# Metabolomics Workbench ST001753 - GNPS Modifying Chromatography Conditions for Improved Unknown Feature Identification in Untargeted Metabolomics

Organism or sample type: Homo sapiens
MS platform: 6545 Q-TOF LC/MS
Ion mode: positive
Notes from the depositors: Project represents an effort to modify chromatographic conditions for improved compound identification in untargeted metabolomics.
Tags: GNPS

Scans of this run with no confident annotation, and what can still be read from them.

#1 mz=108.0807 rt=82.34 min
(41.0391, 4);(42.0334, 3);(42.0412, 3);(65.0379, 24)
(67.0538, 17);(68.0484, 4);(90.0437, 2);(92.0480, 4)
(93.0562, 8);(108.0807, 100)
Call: Tentative composition C7H10N+. This spectrum alone may not be enough to confirm it.
Peak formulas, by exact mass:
  108.0807: precursor
  93.0562: C6H7N+•
  68.0484: C4H6N+ (loss of C3H4)
  67.0538: C5H7+ (loss of C2H3N)
  65.0379: C5H5+ (loss of C2H5N)
  42.0334: C2H4N+ (loss of C5H6)
  41.0391: C3H5+ (loss of C4H5N)

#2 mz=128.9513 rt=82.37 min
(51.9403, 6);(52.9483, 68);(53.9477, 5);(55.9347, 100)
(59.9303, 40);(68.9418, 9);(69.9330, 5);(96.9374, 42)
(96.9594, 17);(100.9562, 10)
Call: Likely inorganic or metal-containing ion.

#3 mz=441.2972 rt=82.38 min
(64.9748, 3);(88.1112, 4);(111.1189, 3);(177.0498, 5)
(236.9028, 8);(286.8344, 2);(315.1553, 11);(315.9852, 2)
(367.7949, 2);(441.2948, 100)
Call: Likely formula C26H42O4 ([M+Na]+, ion C26H42NaO4+).

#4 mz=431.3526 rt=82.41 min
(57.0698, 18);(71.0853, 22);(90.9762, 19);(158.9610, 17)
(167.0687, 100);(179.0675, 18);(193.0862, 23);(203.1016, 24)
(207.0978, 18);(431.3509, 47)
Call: Tentative composition C28H47O3+.

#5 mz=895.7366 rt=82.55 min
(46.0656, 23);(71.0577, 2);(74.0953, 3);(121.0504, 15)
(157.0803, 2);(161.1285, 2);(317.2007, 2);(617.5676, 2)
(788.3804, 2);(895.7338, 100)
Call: By mass alone: 161.1285 C7H17N2O2+, 46.0656 C2H8N+. Formula: undetermined. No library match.

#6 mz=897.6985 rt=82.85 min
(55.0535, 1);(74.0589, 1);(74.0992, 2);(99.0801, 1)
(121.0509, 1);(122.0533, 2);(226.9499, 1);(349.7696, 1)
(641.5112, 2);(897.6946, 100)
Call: By mass alone: 99.0801 C6H11O+, 55.0535 C4H7+. Formula: undetermined. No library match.

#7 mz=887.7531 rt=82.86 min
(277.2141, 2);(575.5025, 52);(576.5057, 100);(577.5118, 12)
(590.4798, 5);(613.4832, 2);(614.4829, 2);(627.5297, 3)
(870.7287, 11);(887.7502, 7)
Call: The ion is C55H100NO7+. The selected precursor is its M+1 isotope peak.

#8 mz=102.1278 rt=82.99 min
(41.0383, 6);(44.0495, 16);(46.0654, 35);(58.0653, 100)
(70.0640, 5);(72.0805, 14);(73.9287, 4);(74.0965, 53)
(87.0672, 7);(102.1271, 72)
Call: [M+H]+ of C6H15N; a weak lead is Triethylamine, CCN(CC)CC or something close to it. Likely class: Organonitrogen compounds.
Peak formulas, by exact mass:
  102.1271: precursor
  74.0965: C4H12N+ (loss of C2H4)
  72.0805: C4H10N+ (loss of C2H6)
  58.0653: C3H8N+ (loss of C3H8)
  46.0654: C2H8N+ (loss of C4H8)
  44.0495: C2H6N+ (loss of C4H10)
  41.0383: C3H5+ (loss of C3H11N)
Chance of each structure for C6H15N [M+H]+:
  Triethylamine, CCN(CC)CC (0.47)
  none of these (0.53)

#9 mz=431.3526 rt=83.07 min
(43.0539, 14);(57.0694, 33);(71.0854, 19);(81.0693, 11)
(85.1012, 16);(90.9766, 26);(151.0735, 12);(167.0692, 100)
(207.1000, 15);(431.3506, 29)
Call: Tentative composition C28H47O3+.
Peak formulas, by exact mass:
  431.3506: precursor
  167.0692: C9H11O3+
  85.1012: C6H13+
  81.0693: C6H9+
  71.0854: C5H11+
  57.0694: C4H9+
  43.0539: C3H7+
Chance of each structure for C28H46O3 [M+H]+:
  CC(=CCC1=C(O)C(C)=C(C)C(=O)C1=O)CCCC(C)CCCC(C)CCCC(C)C (0.14)
  CC1=C(C)C2=C(CCC(C)(CCCC(C)CCCC(C)CCCC(C)C)O2)C(=O)C1=O (0.14)
  COC1=C(CC=C(C)CCCC(C)CCCC(C)CCCC(C)C)C(=O)C(C)=CC1=O (0.04)
  none of these (0.68)

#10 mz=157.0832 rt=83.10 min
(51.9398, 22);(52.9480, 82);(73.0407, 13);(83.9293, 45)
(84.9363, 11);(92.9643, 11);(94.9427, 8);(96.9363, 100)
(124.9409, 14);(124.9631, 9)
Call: Likely inorganic or metal-containing ion.

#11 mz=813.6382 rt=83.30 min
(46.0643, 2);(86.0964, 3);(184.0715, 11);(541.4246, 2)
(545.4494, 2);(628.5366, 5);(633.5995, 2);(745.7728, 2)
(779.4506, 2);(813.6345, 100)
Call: By mass alone: 86.0964 C5H12N+, 46.0643 C2H8N+. Formula: undetermined. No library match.

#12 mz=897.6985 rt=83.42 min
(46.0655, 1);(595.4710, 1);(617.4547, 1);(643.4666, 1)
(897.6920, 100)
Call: Tentative composition C59H93O6+.
Peak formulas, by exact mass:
  897.6920: precursor
  617.4547: C41H61O4+
  595.4710: C39H63O4+

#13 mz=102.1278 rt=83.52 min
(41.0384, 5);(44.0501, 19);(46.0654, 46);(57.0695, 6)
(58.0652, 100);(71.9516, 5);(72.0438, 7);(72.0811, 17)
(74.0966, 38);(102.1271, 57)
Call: [M+H]+ of C6H15N; a weak lead is Triethylamine, CCN(CC)CC or something close to it. Likely class: Organonitrogen compounds.
Peak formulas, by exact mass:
  102.1271: precursor
  74.0966: C4H12N+ (loss of C2H4)
  72.0811: C4H10N+ (loss of C2H6)
  58.0652: C3H8N+ (loss of C3H8)
  57.0695: C4H9+ (loss of C2H7N)
  46.0654: C2H8N+ (loss of C4H8)
  44.0501: C2H6N+ (loss of C4H10)
  41.0384: C3H5+ (loss of C3H11N)
Chance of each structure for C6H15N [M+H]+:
  Triethylamine, CCN(CC)CC (0.47)
  none of these (0.53)

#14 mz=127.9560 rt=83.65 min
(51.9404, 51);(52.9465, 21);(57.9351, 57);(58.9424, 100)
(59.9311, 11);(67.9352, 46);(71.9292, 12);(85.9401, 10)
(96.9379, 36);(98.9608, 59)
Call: Likely inorganic or metal-containing ion.

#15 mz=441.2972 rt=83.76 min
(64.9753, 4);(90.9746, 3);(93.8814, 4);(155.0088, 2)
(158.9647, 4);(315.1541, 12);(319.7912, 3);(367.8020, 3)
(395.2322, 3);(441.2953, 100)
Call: Tentative composition C26H42NaO4+. This spectrum alone may not be enough to confirm it.
